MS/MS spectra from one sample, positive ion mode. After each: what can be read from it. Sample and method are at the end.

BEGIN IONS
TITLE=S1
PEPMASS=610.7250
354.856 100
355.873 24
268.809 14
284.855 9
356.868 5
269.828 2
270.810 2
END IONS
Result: Reads as inorganic or metal-containing ion. Elutes at 14.0 min.

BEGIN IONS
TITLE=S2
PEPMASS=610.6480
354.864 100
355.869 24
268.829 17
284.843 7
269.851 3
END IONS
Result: Reads as inorganic or metal-containing ion. Elutes at 14.2 min.

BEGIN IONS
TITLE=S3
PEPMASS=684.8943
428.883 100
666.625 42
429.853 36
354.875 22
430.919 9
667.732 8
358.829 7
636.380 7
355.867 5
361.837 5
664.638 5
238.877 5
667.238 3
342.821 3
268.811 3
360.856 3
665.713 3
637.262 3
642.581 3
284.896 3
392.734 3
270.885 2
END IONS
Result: Reads as inorganic or metal-containing ion. Elutes at 17.3 min.

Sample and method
Sample origin: Fungi
MS platform: amaZon X
Preparation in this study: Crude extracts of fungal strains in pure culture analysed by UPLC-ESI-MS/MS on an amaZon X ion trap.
Method: UPLC-ESI-MS/MS, amaZon X
Setting: root endosphere isolate
Material: crude extract of pure fungal culture
Data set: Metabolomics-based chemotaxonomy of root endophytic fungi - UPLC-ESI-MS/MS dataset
